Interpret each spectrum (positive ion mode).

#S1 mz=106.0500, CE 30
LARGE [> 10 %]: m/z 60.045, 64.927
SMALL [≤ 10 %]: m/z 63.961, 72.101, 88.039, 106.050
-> Composition C3H8NO3+; not identified further. A better scan would help confirm this. Much of the strong signal is not assigned to this ion. It comes off at 33 s.

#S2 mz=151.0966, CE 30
LARGE [> 10 %]: m/z 89.060 [C4H9O2+ loss of C2H6O2], 123.080
SMALL [≤ 10 %]: m/z 80.964, 105.070, 107.086
-> Tentatively Triethylene glycol, OCCOCCOCCO (C6H14O4, [M+H]+). Class: Organooxygen compounds. It comes off at 34 s.
Candidates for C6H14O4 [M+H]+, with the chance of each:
  Triethylene glycol, OCCOCCOCCO 0.67
  none of these 0.33

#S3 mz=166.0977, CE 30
LARGE [> 10 %]: m/z 124.087 [C6H10N3+ loss of C2H2O], 166.098 [C8H12N3O+ precursor]
SMALL [≤ 10 %]: m/z 120.081, 125.072 [C6H9N2O+ loss of C2H3N]
-> Likely formula C8H11N3O ([M+H]+, ion C8H12N3O+). It comes off at 34 s.

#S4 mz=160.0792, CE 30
LARGE [> 10 %]: m/z 53.039 [C4H5+ loss of C3H9NOS], 65.006 [CH5OS+ loss of C6H9N], 67.054 [C5H7+ loss of C2H7NOS], 69.070 [C5H9+ loss of C2H5NOS], 95.049 [C6H7O+ loss of CH7NS], 96.081 [C6H10N+ loss of CH4OS], 105.045, 115.058 [C6H11S+ loss of CH3NO], 142.996, 160.079 [C7H14NOS+ precursor]
SMALL [≤ 10 %]: m/z 55.055, 61.011 [C2H5S+ loss of C5H9NO], 70.065, 77.039 [C6H5+ loss of CH9NOS], 79.054, 97.056, 97.101, 125.096, 142.086
-> Tentatively 6-methylsulfinylhexanenitrile, C[S+]([O-])CCCCCC#N or a related isomer (C7H13NOS, [M+H]+). It comes off at 34 s.
Candidates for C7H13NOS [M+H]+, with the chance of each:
  6-methylsulfinylhexanenitrile, C[S+]([O-])CCCCCC#N 0.37
  6-(methylthio)hexanenitrile oxide, CSCCCCCC#[N+][O-] 0.07
  none of these 0.56

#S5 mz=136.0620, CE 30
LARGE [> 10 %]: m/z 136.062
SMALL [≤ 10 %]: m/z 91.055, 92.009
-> Best ion formula, uncertain: C5H6N5+. A better scan would help confirm this. It comes off at 35 s.

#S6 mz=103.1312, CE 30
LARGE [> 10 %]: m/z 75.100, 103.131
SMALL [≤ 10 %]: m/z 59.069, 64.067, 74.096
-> Composition C6H16N+; not identified further. The selected precursor is its M+1 isotope peak. It comes off at 35 s.

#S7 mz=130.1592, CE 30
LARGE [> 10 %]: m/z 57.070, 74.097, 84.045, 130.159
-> Composition C8H20N+; not identified further. It comes off at 35 s.

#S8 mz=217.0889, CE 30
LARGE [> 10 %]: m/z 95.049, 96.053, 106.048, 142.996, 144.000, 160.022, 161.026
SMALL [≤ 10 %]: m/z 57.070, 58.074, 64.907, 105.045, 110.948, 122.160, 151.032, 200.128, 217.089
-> Reads as magnesium adduct ion (MgC4H16N3O4Na+). It comes off at 35 s.

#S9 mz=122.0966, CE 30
LARGE [> 10 %]: m/z 122.097 [C8H12N+ precursor]
SMALL [≤ 10 %]: m/z 54.993, 79.054 [C6H7+ loss of C2H5N], 106.065 [C7H8N+ loss of CH4], 113.015
-> Likely formula C8H11N ([M+H]+, ion C8H12N+). It comes off at 36 s.
Candidates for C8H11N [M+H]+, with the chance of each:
  2,4,6-Trimethylpyridine, Cc1cc(C)nc(C)c1 0.37
  N,N-Dimethylaniline, CN(C)c1ccccc1 0.09
  2-ethyl-6-methylpyridine, CCc1cccc(C)n1 0.09
  none of these 0.45

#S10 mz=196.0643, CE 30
LARGE [> 10 %]: m/z 81.070 [C6H9+ loss of H5NO4S], 84.045 [C4H6NO+ loss of C2H8O3S], 95.085, 196.065 [C6H14NO4S+ precursor]
-> Best ion formula, uncertain: C6H14NO4S+. A better scan would help confirm this. The spectrum may be mixed. It comes off at 36 s.

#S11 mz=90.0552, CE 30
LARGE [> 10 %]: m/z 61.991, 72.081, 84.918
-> Best ion formula, uncertain: C3H8NO2+. Much of the strong signal is not assigned to this ion. It comes off at 36 s.

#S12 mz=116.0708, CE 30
LARGE [> 10 %]: m/z 70.065 [C4H8N+ loss of CH2O2], 116.071 [C5H10NO2+ precursor]
SMALL [≤ 10 %]: m/z 53.981, 56.042, 56.918, 74.096
-> Likely formula C5H9NO2 ([M+H]+, ion C5H10NO2+). Class: Carboxylic acids and derivatives. It comes off at 36 s.
Candidates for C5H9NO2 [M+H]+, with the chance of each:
  Proline, O=C(O)C1CCCN1 0.39
  none of these 0.61

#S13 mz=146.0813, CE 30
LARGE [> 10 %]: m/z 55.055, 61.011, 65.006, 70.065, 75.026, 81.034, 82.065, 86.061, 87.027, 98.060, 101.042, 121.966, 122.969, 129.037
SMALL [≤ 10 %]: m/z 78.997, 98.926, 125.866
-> Tentatively N-Isobutyrylglycine, CC(C)C(=O)NCC(=O)O or a related isomer (C6H11NO3, [M+H]+). The spectrum may be mixed. It comes off at 36 s.

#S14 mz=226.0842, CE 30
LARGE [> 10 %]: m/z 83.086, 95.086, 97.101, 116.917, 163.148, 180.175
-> Composition C9H17KNO3+; not identified further. Another ion of the same compound would help confirm this. It comes off at 36 s.

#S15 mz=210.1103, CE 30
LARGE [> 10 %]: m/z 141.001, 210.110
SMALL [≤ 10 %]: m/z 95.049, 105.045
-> Composition C9H17NNaO3+; not identified further. Another ion of the same compound would help confirm this. It comes off at 36 s.

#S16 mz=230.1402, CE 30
LARGE [> 10 %]: m/z 230.141 [C12H16N5+ precursor]
SMALL [≤ 10 %]: m/z 58.065 [C3H8N+ loss of C9H8N4], 97.959, 124.087 [C6H10N3+ loss of C6H6N2], 148.087 [C8H10N3+ loss of C4H6N2]
-> Best ion formula, uncertain: C12H16N5+. It comes off at 37 s.

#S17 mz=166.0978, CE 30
LARGE [> 10 %]: m/z 124.087 [C6H10N3+ loss of C2H2O], 166.098 [C8H12N3O+ precursor]
SMALL [≤ 10 %]: m/z 120.081, 125.071 [C6H9N2O+ loss of C2H3N]
-> Likely formula C8H11N3O ([M+H]+, ion C8H12N3O+). It comes off at 37 s.

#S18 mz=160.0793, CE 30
LARGE [> 10 %]: m/z 53.039 [C4H5+ loss of C3H9NOS], 61.011 [C2H5S+ loss of C5H9NO], 65.006 [CH5OS+ loss of C6H9N], 67.054 [C5H7+ loss of C2H7NOS], 69.070 [C5H9+ loss of C2H5NOS], 95.049 [C6H7O+ loss of CH7NS], 96.081 [C6H10N+ loss of CH4OS], 105.045, 115.058 [C6H11S+ loss of CH3NO], 142.996, 160.079 [C7H14NOS+ precursor]
SMALL [≤ 10 %]: m/z 55.055 [C4H7+ loss of C3H7NOS], 70.065, 77.039 [C6H5+ loss of CH9NOS], 79.054 [C6H7+ loss of CH7NOS], 97.102 [C7H13+ loss of HNOS], 125.060, 142.087
-> Tentatively 6-methylsulfinylhexanenitrile, C[S+]([O-])CCCCCC#N or a related isomer (C7H13NOS, [M+H]+). It comes off at 38 s.
Candidates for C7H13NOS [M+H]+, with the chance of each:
  6-methylsulfinylhexanenitrile, C[S+]([O-])CCCCCC#N 0.37
  6-(methylthio)hexanenitrile oxide, CSCCCCCC#[N+][O-] 0.07
  none of these 0.56

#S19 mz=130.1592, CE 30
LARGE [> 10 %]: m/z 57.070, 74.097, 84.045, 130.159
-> Composition C8H20N+; not identified further. It comes off at 39 s.

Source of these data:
Source: Arabidopsis thaliana
Instrument: Thermo Q Exactive HF hybrid Orbitrap
Sample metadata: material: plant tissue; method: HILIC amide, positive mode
Project: Arabidopsis Nit1 knockout metabolomics
